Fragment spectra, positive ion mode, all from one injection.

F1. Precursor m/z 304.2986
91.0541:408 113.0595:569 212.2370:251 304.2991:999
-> Composition C21H38N+; not identified further. Observed at 300 s.
Peak formulas, by exact mass: m/z 91.0541 C7H7+ | m/z 212.2370 C14H30N+ (loss of C7H8) | m/z 304.2991 C21H38N+ (precursor)

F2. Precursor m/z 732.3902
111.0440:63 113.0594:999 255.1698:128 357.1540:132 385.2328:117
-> Ion formula probably C37H59NNaO12+. Another ion of the same compound would help confirm this. Observed at 303 s.
Peak formulas, by exact mass: m/z 111.0440 C6H7O2+ | m/z 113.0594 C6H9O2+ | m/z 357.1540 C17H25O8+ | m/z 385.2328 C22H34NaO4+

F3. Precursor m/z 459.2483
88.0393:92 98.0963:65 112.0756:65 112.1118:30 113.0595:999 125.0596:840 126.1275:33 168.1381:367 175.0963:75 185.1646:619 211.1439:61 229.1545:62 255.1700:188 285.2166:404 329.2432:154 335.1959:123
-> Ion formula probably C25H35N2O6+. Observed at 303 s.
Peak formulas, by exact mass: m/z 88.0393 C3H6NO2+ | m/z 98.0963 C6H12N+ | m/z 112.0756 C6H10NO+ | m/z 113.0595 C6H9O2+ | m/z 125.0596 C7H9O2+ | m/z 168.1381 C10H18NO+ | m/z 175.0963 C8H15O4+ | m/z 185.1646 C10H21N2O+ | m/z 211.1439 C11H19N2O2+ | m/z 229.1545 C11H21N2O3+ | m/z 255.1700 C13H23N2O3+ | m/z 285.2166 C15H29N2O3+ (loss of C10H6O3) | m/z 335.1959 C18H27N2O4+ (loss of C7H8O2)

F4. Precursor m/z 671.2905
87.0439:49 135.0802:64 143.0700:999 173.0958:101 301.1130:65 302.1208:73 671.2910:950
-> Fragments with one fitting formula: 143.0700 C7H11O3+, 135.0802 C9H11O+. Formula candidates: C32H47O15+ 0.49. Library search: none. Observed at 304 s.

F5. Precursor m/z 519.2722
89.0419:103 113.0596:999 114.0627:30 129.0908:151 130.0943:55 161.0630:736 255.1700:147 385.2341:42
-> Fragments with one fitting formula: 129.0908 C7H13O2+, 113.0596 C6H9O2+. Formula candidates: C24H43N2O8S+ 0.15. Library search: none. Observed at 304 s.

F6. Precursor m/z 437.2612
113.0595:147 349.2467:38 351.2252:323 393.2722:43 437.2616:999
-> Losses from the precursor: CO2 to 393.2722. Fragments with one fitting formula: 113.0595 C6H9O2+. Formula candidates: C21H38N2NaO6+ 0.20. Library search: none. Observed at 306 s.

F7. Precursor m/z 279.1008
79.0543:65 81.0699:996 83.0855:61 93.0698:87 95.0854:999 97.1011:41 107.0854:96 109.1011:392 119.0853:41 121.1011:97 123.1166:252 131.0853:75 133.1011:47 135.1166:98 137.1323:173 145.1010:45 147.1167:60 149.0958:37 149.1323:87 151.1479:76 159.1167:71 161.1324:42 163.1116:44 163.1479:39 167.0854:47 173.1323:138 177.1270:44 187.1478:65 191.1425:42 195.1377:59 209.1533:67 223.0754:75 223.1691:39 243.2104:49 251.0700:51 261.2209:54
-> Ion formula probably C18H15O3+. Observed at 307 s.

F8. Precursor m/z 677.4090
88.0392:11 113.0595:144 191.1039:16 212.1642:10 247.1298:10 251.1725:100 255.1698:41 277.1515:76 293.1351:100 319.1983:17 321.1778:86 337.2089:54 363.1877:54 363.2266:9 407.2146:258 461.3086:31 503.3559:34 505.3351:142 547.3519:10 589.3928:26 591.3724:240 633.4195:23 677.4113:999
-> Ion formula probably C33H58N4NaO9+. Observed at 307 s.
Peak formulas, by exact mass: m/z 88.0392 C3H6NO2+ | m/z 113.0595 C6H9O2+ | m/z 191.1039 C10H16NaO2+ | m/z 212.1642 C12H22NO2+ | m/z 251.1725 C12H24N2NaO2+ | m/z 255.1698 C13H23N2O3+ | m/z 633.4195 C32H58N4NaO7+ (loss of CO2) | m/z 677.4113 C33H58N4NaO9+ (precursor)

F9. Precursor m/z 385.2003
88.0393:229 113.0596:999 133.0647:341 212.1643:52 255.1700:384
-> Ion formula probably C23H29O5+. A better scan would help confirm this. Observed at 309 s.
Peak formulas, by exact mass: m/z 113.0596 C6H9O2+ | m/z 133.0647 C9H9O+

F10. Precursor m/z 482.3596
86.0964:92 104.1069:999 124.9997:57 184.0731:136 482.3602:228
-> Likely the lipid LPC O-16:0 (C24H52NO6P, [M+H]+). Observed at 310 s.
Peak formulas, by exact mass: m/z 86.0964 C5H12N+ | m/z 104.1069 C5H14NO+ | m/z 124.9997 C2H6O4P+ | m/z 184.0731 C5H15NO4P+ | m/z 482.3602 C24H53NO6P+ (precursor)

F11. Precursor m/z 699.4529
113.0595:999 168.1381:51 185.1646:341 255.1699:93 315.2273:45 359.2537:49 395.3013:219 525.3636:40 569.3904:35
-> Ion formula probably C35H63N4O10+. Observed at 310 s.
Peak formulas, by exact mass: m/z 113.0595 C6H9O2+ | m/z 168.1381 C10H18NO+ | m/z 185.1646 C10H21N2O+ | m/z 255.1699 C13H23N2O3+ | m/z 315.2273 C16H31N2O4+ | m/z 359.2537 C18H35N2O5+

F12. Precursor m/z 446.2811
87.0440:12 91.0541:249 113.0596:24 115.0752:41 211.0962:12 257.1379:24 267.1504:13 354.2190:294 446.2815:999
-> Tentatively Strepthonium A, CC(C)(C)CC(C)(C)c1ccc(OCCOCC[N+](C)(C)Cc2ccccc2)c(Cl)c1 (C27H41ClNO2, [M]+). Observed at 312 s.
Peak formulas, by exact mass: m/z 87.0440 C4H7O2+ | m/z 91.0541 C7H7+ | m/z 113.0596 C6H9O2+ | m/z 115.0752 C6H11O2+ | m/z 267.1504 C16H24ClO+ (loss of C11H17NO) | m/z 354.2190 C20H33ClNO2+ (loss of C7H8) | m/z 446.2815 C27H41ClNO2+ (precursor)
Candidates for C27H41ClNO2 [M]+, with the chance of each: Strepthonium A, CC(C)(C)CC(C)(C)c1ccc(OCCOCC[N+](C)(C)Cc2ccccc2)c(Cl)c1, p=0.64 | not listed, p=0.36

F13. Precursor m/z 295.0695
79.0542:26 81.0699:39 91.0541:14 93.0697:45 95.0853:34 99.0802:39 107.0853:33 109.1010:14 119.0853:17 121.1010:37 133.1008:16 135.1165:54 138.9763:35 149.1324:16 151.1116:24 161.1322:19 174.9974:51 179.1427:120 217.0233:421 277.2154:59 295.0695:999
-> Likely Triphenylphosphine sulfide, S=P(c1ccccc1)(c1ccccc1)c1ccccc1 (C18H15PS, [M+H]+). A better scan would help confirm this. Observed at 314 s.
Peak formulas, by exact mass: m/z 138.9763 C6H4PS+ (loss of C12H12) | m/z 217.0233 C12H10PS+ (*P(=S)(c1ccccc1)c1ccccc1) | m/z 295.0695 C18H16PS+ (precursor)
Candidates for C18H15PS [M+H]+, with the chance of each: Triphenylphosphine sulfide, S=P(c1ccccc1)(c1ccccc1)c1ccccc1, p=0.77 | not listed, p=0.23

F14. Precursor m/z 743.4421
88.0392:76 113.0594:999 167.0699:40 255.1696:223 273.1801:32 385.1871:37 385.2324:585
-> Fragments with one fitting formula: 113.0594 C6H9O2+, 88.0392 C3H6NO2+. Formula candidates: C36H63N4O12+ 0.13. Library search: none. Observed at 318 s.

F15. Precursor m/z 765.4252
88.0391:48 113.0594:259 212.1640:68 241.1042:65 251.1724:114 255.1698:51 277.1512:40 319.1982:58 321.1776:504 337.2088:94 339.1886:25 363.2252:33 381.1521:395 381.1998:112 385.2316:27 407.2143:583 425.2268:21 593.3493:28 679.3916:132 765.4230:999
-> Fragments with one fitting formula: 113.0594 C6H9O2+, 88.0391 C3H6NO2+. No formula scored well. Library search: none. Observed at 319 s.

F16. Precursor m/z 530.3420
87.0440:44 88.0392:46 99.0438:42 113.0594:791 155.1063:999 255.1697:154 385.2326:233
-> Likely formula C26H44N2O8 ([M+NH4]+, ion C26H48N3O8+). Observed at 319 s.
Peak formulas, by exact mass: m/z 87.0440 C4H7O2+ | m/z 88.0392 C3H6NO2+ | m/z 99.0438 C5H7O2+ | m/z 113.0594 C6H9O2+ | m/z 155.1063 C9H15O2+ | m/z 255.1697 C13H23N2O3+ | m/z 385.2326 C19H33N2O6+ (loss of C7H15NO2)

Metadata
Organism: Homo sapiens
Mass spectrometer: Q Exactive
Material: tooth powder
Method: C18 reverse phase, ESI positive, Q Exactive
Clinical group: no disease reported
Extract: methanol-water (1:1)
Project: phase2 1000 teeth
